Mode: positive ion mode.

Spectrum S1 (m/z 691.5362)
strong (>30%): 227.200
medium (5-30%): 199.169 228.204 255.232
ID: Tentative composition C38H75O10+. This ion alone may not settle the call. (p = 0.69). It comes off at 449 s.
Peaks: 255.232 C16H31O2+ | 227.200 C14H27O2+ | 199.169 C12H23O2+

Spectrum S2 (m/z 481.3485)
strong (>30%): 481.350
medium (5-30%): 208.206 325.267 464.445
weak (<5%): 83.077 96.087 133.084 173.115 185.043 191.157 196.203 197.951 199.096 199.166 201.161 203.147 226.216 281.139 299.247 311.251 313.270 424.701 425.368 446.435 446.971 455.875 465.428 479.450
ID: Unassigned. It comes off at 451 s.

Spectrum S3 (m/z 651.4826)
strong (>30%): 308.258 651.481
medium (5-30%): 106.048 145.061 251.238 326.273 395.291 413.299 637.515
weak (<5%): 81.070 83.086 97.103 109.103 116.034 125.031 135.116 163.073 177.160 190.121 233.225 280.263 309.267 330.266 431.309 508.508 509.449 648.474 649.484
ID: Low-mass fragments fit 135.116 C10H15+, 116.034 C4H6NO3+, 81.070 C6H9+. It comes off at 473 s.

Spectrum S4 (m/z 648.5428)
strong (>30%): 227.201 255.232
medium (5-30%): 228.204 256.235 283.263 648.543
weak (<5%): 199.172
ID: Formula candidates: C42H70N3O2+ (score 0.26, explains 65%). It comes off at 498 s.

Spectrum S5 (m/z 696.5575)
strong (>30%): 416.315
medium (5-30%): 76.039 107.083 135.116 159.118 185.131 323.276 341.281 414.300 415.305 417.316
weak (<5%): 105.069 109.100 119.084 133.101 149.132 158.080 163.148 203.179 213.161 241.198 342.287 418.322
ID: [M+H]+ of C44H73NO5; probably CCCCCC=CCC=CCCCCCCCC(=O)OC1CCC2(C)C(CCC3C2CCC2(C)C(C(C)CCC(=O)NCC(=O)O)CCC32)C1 or a near isomer. (p = 0.72). It comes off at 526 s.
Peaks: 416.315 C26H42NO3+ | 414.300 C26H40NO3+ | 185.131 C14H17+ | 163.148 C12H19+ | 149.132 C11H17+ | 135.116 C10H15+ | 133.101 C10H13+ | 76.039 C2H6NO2+
Ranked candidates for C44H73NO5 [M+H]+: CCCCCC=CCC=CCCCCCCCC(=O)OC1CCC2(C)C(CCC3C2CCC2(C)C(C(C)CCC(=O)NCC(=O)O)CCC32)C1 0.72 | something else 0.28

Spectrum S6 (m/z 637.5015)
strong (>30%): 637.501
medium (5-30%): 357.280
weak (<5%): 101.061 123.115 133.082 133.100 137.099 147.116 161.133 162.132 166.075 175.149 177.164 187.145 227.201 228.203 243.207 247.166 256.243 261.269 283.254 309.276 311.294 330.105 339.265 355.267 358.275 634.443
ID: Low-mass fragments fit 147.116 C11H15+. It comes off at 539 s.

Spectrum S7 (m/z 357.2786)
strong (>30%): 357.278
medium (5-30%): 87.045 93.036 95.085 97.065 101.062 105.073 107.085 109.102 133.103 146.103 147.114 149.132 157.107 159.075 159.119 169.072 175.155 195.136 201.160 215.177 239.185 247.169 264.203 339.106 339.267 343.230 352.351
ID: Tentative composition C24H37O2+. It comes off at 597 s.

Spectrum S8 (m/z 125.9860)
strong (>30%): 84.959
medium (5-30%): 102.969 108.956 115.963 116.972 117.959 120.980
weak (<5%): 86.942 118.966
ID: Reads as inorganic or metal-containing ion. (p = 0.80). It comes off at 764 s.

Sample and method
Source: Homo sapiens
MS platform: maXis
Material: feces (swab extract)
Extract: 90% ethanol
Project: AMG 500 09202016
Repository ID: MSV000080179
